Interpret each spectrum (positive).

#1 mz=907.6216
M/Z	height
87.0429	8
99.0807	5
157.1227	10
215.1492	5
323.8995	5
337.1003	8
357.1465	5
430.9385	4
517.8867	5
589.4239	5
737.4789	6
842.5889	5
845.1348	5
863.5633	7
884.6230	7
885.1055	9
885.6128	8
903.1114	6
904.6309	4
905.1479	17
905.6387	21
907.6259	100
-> Low-mass fragments fit 157.1227 C9H17O2+, 99.0807 C6H11O+. It comes off at 10.2 min.

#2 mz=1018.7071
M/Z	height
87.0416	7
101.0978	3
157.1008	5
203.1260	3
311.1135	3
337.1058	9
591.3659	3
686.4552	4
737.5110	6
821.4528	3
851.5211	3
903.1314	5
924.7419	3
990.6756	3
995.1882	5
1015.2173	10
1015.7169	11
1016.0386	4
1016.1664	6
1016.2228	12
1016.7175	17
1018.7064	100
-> Losses from the precursor: C2H4 to 990.6756. Low-mass fragments fit 157.1008 C12H13+. It comes off at 10.2 min.

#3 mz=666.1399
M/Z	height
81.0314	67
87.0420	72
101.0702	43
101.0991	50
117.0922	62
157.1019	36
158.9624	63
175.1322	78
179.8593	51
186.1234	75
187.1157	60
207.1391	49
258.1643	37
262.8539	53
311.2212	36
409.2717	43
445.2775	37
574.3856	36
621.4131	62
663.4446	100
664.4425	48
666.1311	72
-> Reads as inorganic or metal-containing ion. A better scan would help confirm this. It comes off at 9.9 min.

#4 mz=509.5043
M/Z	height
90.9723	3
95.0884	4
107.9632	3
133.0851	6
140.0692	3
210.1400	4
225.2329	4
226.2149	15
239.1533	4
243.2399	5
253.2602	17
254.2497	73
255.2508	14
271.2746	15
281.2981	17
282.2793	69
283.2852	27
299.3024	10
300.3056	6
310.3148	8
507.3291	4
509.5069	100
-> The ion is C32H65N2O2+. A better scan would help confirm this. It comes off at 9.7 min.

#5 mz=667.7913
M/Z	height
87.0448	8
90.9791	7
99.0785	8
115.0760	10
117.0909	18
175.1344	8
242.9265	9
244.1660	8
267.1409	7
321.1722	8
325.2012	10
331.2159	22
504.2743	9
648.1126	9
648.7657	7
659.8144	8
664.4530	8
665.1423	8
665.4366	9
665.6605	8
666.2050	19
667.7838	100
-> Reads as inorganic or metal-containing ion. A better scan would help confirm this. It comes off at 9.8 min.

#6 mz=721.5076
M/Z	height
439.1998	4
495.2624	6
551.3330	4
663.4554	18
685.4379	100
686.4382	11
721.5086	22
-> Tentative composition C44H70N2O4P+. Another ion of the same compound would help confirm this. Much of the strong signal is not assigned to this ion. It comes off at 10.3 min.

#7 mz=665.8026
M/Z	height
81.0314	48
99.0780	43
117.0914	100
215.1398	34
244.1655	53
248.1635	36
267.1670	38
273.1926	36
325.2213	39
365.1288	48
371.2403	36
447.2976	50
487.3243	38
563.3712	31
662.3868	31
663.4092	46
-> Reads as inorganic or metal-containing ion. A better scan would help confirm this. It comes off at 9.9 min.

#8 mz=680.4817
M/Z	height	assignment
87.0443	17
117.0914	16
186.1252	11
327.0783	14
337.1050	38
365.1366	63
366.1405	12
383.1413	20	C22H24O4P+
389.2519	17
439.2043	22	C26H32O4P+
447.2938	18
495.2668	50	C30H40O4P+ (loss of C12H27N)
496.2681	16
551.3300	39	C34H48O4P+ (loss of C8H19N)
552.3306	19
607.3922	31	C38H56O4P+ (loss of C4H11N)
608.3922	16
663.4540	100	C42H64O4P+ (loss of NH3)
664.4575	53	C42H65O4P+•
665.4572	15
677.4106	28
678.4188	11
-> Likely Tris(2,4-di-tert-butylphenyl)phosphate, CC(C)(C)c1ccc(OP(=O)(Oc2ccc(C(C)(C)C)cc2C(C)(C)C)Oc2ccc(C(C)(C)C)cc2C(C)(C)C)c(C(C)(C)C)c1 (C42H63O4P, [M+NH4]+). It comes off at 10.3 min.
Possible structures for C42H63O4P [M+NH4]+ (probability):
  Tris(2,4-di-tert-butylphenyl)phosphate, CC(C)(C)c1ccc(OP(=O)(Oc2ccc(C(C)(C)C)cc2C(C)(C)C)Oc2ccc(C(C)(C)C)cc2C(C)(C)C)c(C(C)(C)C)c1, p=77%
  none of these, p=23%

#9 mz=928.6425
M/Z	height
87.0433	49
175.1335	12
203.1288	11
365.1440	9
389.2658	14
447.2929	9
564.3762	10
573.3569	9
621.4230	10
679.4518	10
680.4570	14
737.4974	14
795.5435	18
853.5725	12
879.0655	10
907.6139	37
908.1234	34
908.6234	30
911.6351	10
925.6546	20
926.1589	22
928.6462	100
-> Low-mass fragments fit 87.0433 C4H7O2+. It comes off at 9.6 min.

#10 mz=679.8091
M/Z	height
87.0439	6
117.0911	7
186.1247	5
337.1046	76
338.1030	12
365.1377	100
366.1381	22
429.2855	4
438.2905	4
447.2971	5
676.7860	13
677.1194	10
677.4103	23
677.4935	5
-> Low-mass fragments fit 117.0911 C6H13O2+, 87.0439 C4H7O2+. It comes off at 10.2 min.

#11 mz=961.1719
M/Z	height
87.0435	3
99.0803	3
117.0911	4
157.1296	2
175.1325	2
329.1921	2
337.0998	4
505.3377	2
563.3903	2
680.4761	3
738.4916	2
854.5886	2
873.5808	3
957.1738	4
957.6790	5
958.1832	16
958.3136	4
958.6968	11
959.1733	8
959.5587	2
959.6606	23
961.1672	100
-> Low-mass fragments fit 117.0911 C6H13O2+, 87.0435 C4H7O2+. It comes off at 9.7 min.

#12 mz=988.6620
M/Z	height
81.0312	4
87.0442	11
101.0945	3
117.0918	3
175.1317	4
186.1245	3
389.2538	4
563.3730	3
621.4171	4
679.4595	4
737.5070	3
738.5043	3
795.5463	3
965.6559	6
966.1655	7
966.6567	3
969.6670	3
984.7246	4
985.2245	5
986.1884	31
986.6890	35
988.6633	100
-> Low-mass fragments fit 117.0918 C6H13O2+, 87.0442 C4H7O2+. It comes off at 10.0 min.

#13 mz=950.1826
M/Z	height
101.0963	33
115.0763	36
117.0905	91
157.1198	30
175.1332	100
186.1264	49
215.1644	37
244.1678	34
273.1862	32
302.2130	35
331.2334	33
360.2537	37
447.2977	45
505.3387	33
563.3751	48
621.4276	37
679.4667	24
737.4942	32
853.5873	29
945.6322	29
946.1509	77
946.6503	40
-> Low-mass fragments fit 101.0963 C6H13O+. It comes off at 9.7 min.

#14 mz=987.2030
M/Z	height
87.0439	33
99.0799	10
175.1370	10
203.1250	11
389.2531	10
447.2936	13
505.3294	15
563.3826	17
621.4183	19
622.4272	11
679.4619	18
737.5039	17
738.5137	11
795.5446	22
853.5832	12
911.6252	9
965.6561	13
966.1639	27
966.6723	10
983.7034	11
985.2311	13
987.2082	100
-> Low-mass fragments fit 87.0439 C4H7O2+. It comes off at 10.0 min.

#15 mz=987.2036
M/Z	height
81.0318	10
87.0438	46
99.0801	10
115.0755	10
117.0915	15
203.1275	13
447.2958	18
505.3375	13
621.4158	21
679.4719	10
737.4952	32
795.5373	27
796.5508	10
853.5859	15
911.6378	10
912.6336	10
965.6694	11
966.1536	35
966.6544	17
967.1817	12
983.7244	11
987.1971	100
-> Low-mass fragments fit 117.0915 C6H13O2+, 115.0755 C6H11O2+, 87.0438 C4H7O2+. It comes off at 10.0 min.

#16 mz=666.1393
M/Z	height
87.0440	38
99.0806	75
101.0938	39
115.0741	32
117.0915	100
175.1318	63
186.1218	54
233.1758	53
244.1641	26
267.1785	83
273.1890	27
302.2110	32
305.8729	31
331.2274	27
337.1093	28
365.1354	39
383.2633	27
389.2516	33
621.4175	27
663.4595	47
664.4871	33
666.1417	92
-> Reads as inorganic or metal-containing ion. A better scan would help confirm this. It comes off at 9.9 min.

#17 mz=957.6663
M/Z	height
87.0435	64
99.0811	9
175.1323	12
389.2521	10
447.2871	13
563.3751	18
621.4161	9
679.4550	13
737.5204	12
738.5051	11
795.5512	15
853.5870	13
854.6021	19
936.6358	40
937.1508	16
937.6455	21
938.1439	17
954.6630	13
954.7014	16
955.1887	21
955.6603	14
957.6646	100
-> Low-mass fragments fit 99.0811 C6H11O+, 87.0435 C4H7O2+. It comes off at 9.8 min.

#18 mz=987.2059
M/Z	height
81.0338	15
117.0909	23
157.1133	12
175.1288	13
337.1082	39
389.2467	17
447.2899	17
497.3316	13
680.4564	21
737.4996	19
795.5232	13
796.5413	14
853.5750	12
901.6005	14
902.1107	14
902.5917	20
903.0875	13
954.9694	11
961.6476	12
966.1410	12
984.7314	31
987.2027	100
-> Low-mass fragments fit 81.0338 C5H5O+. It comes off at 9.9 min.

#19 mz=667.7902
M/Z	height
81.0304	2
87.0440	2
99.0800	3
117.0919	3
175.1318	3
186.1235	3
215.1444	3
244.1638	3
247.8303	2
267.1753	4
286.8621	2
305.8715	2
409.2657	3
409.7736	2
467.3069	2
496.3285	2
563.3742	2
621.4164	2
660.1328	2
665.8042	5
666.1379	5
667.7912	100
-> Reads as inorganic or metal-containing ion. A better scan would help confirm this. It comes off at 10.0 min.

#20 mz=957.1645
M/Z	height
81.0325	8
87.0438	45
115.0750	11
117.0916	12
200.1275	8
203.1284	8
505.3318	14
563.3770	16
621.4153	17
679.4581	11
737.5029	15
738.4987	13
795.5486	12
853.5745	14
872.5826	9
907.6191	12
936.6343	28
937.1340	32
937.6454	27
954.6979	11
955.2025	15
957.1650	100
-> Low-mass fragments fit 117.0916 C6H13O2+, 87.0438 C4H7O2+. It comes off at 9.9 min.

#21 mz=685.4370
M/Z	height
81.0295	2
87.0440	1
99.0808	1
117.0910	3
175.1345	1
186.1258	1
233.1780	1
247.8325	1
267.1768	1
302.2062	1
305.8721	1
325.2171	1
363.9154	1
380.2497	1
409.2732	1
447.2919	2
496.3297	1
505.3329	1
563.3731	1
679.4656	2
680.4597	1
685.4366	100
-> Tentative composition C42H63NaO4P+. Another ion of the same compound would help confirm this. It comes off at 10.3 min.

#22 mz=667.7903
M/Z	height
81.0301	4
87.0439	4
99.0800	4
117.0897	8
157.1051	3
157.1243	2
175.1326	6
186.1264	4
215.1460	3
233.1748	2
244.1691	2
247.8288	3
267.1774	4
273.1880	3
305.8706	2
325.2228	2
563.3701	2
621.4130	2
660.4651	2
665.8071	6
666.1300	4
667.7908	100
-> Reads as inorganic or metal-containing ion. A better scan would help confirm this. It comes off at 9.9 min.

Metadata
Sample origin: Homo sapiens
Acquired on: maXis
Material: feces
Title: Danone fermentation study
Repository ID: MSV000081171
